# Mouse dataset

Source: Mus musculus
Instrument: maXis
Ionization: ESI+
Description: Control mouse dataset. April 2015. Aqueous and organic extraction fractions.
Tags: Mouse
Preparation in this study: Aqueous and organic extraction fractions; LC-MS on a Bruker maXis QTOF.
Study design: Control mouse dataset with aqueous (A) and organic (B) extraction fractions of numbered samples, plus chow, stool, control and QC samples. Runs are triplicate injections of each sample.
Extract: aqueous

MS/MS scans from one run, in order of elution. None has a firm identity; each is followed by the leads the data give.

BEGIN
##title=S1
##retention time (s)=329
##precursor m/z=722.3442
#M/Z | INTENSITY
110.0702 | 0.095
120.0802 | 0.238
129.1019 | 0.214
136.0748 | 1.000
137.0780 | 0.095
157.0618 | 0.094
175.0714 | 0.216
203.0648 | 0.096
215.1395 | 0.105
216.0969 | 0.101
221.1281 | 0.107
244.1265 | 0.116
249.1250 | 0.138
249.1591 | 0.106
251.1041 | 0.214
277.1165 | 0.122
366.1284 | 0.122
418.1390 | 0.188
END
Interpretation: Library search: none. Formula: undetermined. Low-mass fragments fit 110.0702 C5H8N3+.

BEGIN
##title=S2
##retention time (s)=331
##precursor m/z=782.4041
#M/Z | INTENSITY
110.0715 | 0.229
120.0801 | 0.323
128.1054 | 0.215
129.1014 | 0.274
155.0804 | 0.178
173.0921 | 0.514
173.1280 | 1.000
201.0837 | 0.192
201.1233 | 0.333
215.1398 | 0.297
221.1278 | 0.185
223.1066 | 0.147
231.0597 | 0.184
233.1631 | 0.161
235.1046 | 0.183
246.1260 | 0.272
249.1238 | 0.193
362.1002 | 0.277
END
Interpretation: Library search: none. Formula: undetermined.

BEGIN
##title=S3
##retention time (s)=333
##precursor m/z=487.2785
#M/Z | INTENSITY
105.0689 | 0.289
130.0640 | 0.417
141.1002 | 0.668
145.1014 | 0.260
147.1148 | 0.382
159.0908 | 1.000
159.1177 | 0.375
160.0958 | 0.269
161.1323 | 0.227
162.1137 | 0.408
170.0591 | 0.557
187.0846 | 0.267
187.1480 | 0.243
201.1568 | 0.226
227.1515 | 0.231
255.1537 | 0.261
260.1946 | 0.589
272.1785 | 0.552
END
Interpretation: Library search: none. Formula: undetermined. Low-mass fragments fit 161.1323 C12H17+, 159.0908 C10H11N2+, 145.1014 C11H13+, 130.0640 C9H8N+, 105.0689 C8H9+. Often a marker: 159.0908 (tryptophan immonium), 130.0640 (indole methylene); isomers are possible.

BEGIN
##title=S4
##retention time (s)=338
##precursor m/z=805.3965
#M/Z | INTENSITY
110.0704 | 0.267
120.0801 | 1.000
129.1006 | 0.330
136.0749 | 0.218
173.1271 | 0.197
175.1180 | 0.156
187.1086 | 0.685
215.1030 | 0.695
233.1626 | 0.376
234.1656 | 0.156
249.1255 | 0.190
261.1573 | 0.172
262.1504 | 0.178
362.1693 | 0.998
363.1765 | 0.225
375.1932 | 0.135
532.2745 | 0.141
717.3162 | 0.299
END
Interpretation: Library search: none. Formula: undetermined. Low-mass fragments fit 110.0704 C5H8N3+. Often a marker: 110.0704 (histidine immonium); isomers are possible.

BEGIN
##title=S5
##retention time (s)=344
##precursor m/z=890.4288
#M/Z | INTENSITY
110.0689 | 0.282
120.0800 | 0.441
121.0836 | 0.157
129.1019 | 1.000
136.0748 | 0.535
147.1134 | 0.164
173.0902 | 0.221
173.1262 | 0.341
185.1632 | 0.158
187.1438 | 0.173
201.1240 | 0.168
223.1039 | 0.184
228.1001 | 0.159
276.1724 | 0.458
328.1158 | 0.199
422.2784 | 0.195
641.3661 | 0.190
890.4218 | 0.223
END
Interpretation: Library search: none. Formula: undetermined.

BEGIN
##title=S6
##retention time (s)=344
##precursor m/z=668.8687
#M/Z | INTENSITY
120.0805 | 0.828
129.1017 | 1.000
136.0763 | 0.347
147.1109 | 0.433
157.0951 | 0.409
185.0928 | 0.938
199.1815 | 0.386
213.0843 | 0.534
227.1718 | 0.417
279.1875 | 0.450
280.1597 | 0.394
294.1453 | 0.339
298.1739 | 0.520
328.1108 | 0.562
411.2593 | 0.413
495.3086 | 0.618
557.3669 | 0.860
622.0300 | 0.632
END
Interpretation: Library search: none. Formula: undetermined.

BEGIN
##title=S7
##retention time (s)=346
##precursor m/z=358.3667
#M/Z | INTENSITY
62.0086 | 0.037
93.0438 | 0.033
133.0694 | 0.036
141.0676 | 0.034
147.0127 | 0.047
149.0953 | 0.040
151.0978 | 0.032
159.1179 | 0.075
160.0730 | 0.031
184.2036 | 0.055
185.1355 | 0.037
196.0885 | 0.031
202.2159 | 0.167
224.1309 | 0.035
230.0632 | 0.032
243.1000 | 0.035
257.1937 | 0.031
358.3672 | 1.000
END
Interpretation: Best ion formula, uncertain: C22H48NO2+.

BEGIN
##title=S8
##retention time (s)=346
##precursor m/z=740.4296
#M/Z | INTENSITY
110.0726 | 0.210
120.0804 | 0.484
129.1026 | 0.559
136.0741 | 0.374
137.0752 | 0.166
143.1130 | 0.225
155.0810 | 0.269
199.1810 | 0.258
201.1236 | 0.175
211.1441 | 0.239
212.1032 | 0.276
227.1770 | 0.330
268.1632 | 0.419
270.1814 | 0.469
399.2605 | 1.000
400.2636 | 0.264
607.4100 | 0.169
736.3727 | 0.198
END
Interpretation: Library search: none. Formula: undetermined.

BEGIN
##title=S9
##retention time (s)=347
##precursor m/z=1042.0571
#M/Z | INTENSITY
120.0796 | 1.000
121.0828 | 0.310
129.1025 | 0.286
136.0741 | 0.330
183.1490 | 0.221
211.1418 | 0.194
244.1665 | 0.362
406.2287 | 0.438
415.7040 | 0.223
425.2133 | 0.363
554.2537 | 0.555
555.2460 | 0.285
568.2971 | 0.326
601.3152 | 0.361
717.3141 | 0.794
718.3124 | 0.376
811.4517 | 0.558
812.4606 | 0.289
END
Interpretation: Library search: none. Formula: undetermined.

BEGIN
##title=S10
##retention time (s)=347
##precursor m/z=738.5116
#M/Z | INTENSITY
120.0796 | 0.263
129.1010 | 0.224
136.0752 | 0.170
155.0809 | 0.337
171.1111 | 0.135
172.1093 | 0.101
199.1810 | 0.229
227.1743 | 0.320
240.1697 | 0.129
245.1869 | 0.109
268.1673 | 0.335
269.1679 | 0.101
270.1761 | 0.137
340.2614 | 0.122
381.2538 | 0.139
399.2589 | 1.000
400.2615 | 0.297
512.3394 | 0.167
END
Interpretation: Fragments: 399.2589 C19H35N4O5+, 227.1743 C12H23N2O2+, 155.0809 C7H11N2O2+. Likely formula C37H67N7O8 ([M+H]+, ion C37H68N7O8+).

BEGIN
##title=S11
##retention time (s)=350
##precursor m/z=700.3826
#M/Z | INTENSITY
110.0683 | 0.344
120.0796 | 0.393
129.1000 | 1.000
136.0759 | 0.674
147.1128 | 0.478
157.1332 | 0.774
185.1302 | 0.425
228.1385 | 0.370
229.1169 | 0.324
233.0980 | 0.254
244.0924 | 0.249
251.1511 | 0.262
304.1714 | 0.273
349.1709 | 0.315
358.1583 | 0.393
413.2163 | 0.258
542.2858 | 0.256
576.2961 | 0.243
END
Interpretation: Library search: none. Formula: undetermined. Low-mass fragments fit 157.1332 C8H17N2O+, 136.0759 C8H10NO+. Often a marker: 136.0759 (tyrosine immonium); isomers are possible.

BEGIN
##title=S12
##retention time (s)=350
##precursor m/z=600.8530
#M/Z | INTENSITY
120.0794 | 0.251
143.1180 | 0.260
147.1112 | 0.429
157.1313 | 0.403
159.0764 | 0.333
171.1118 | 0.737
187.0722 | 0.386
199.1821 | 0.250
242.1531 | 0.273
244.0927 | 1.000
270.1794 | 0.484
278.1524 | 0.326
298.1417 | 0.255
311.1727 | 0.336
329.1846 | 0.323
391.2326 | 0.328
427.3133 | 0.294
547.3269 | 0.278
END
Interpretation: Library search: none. Formula: undetermined. Low-mass fragments fit 147.1112 C6H15N2O2+, 143.1180 C7H15N2O+.

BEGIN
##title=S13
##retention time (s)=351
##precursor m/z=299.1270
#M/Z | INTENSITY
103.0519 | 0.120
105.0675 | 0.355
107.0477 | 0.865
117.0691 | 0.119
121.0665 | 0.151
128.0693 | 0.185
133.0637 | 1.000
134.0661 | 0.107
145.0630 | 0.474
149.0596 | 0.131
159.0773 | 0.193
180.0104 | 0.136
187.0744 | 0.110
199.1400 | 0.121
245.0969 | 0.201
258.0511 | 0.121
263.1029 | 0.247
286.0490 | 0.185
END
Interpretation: Peaks explained: 149.0596 C9H9O2+, 133.0637 C9H9O+, 117.0691 C9H9+, 107.0477 C7H7O+. Ion formula C18H19O4+; adduct and structure open.

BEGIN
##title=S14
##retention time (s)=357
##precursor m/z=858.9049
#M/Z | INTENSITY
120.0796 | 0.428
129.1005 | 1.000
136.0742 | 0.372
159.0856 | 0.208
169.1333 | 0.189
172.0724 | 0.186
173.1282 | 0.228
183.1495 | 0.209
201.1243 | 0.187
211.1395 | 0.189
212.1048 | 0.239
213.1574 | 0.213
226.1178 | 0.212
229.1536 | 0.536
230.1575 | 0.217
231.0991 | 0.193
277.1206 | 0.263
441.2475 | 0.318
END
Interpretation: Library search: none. Formula: undetermined. Low-mass fragments fit 169.1333 C9H17N2O+.

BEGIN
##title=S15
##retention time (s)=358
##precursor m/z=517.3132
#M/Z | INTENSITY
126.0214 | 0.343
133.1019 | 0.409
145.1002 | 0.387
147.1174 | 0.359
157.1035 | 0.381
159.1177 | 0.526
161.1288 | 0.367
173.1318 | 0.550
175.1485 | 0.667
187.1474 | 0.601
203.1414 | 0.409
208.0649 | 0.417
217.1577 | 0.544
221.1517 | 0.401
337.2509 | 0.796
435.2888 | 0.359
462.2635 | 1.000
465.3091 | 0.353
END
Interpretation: Best ion formula, uncertain: C30H45O7+.

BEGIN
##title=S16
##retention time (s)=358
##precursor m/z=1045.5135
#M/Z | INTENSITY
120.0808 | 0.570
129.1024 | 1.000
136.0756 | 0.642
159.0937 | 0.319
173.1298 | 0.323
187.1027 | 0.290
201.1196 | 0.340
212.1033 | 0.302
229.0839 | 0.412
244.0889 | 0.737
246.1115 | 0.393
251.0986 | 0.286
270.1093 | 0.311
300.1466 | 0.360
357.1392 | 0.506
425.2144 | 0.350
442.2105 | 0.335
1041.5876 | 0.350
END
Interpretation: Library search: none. Formula: undetermined. Low-mass fragments fit 136.0756 C8H10NO+. Often a marker: 136.0756 (tyrosine immonium); isomers are possible.

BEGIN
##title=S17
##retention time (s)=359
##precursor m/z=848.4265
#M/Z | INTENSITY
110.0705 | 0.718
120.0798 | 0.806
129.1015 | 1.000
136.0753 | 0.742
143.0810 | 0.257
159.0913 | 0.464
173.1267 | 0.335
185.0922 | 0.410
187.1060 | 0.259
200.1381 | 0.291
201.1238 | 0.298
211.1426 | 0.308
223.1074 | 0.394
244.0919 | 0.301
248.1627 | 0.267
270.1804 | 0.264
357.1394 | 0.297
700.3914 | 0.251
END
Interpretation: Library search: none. Formula: undetermined.

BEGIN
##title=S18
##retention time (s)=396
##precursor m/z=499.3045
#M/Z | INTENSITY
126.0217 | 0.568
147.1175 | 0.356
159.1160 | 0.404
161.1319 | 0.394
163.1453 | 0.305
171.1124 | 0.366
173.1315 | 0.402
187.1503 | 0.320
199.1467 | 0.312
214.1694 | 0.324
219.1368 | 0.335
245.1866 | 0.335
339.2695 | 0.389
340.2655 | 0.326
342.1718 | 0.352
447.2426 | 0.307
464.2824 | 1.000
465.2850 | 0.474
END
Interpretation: Best ion formula, uncertain: C30H43O6+. Another ion of the same compound would help confirm this. Much of the strong signal is not assigned to this ion.

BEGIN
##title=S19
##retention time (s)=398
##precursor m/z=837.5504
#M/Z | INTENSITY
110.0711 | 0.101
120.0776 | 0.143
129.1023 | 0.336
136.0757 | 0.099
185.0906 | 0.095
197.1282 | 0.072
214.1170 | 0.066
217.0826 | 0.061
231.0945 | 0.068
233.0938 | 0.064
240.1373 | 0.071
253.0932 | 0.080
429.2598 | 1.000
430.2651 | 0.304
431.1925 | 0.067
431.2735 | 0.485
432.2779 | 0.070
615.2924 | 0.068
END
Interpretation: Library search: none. Formula: undetermined. Low-mass fragments fit 136.0757 C8H10NO+.

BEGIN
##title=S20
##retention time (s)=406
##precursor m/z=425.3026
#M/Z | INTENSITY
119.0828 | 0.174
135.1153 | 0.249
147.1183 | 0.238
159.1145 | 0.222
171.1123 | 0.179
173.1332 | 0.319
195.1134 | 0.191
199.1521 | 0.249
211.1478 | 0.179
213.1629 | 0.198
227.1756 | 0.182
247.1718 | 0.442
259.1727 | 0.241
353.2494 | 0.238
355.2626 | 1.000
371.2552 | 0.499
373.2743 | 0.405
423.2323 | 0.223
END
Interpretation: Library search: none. Formula: undetermined.

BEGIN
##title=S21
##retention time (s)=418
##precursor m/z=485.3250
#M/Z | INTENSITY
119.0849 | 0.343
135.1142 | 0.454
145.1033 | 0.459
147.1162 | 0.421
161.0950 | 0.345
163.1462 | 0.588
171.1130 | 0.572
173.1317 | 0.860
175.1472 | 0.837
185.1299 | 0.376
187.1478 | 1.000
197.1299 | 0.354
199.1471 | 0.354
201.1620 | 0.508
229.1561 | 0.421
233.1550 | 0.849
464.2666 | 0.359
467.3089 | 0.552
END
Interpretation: Peaks explained: 201.1620 C15H21+, 199.1471 C15H19+, 187.1478 C14H19+, 175.1472 C13H19+, 173.1317 C13H17+, 147.1162 C11H15+. Likely formula C30H44O5 ([M+H]+, ion C30H45O5+).

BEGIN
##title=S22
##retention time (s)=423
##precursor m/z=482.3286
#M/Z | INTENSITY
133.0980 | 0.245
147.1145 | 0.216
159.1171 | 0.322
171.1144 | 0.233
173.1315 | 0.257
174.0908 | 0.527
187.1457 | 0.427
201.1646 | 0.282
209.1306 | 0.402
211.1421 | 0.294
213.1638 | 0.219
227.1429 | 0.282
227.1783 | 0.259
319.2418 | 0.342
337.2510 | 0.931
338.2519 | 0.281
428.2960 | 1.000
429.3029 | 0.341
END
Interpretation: Likely formula C27H47NO4S ([M+H]+, ion C27H48NO4S+). Likely class: Steroids and steroid derivatives. A better scan would help confirm this.
Structure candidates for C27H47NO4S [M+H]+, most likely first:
CSCCNC(=O)CCC(C)C1CCC2C3C(O)CC4CC(O)CCC4(C)C3CC(O)C12C 0.42
CSCCNC(=O)CCC(C)C1CCC2C3C(O)C(O)C4CC(O)CCC4(C)C3CCC12C 0.08
other 0.50

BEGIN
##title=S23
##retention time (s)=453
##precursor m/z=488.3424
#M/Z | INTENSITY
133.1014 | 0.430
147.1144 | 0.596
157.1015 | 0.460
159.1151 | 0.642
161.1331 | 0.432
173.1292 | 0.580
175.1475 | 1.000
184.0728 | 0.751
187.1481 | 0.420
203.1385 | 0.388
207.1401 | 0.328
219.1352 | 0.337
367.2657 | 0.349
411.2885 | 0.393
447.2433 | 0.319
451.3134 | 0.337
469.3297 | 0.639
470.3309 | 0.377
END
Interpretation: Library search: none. Formula: undetermined. Mass differences fit H2O to 470.3309. Low-mass fragments fit 157.1015 C12H13+, 133.1014 C10H13+.

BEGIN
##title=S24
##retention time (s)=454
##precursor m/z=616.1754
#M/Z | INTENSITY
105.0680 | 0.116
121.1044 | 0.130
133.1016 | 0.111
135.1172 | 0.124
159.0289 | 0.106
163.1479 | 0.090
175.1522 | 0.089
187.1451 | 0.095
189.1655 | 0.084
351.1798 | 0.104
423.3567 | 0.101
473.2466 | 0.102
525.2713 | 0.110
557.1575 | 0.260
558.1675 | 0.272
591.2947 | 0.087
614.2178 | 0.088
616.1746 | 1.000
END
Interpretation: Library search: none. Formula: undetermined. Low-mass fragments fit 163.1479 C12H19+, 135.1172 C10H15+, 133.1016 C10H13+.

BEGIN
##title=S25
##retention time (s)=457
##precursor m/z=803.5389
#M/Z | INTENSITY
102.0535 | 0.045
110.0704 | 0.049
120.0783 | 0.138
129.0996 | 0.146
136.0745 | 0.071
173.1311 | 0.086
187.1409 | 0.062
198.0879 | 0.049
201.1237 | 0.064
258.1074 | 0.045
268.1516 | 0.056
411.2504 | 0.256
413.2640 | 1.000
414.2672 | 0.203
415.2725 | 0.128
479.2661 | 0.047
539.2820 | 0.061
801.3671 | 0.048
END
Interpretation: Peaks explained: 413.2640 C24H38NaO4+, 201.1237 C12H18NaO+, 173.1311 C13H17+. Best ion formula, uncertain: C48H76NaO8+.
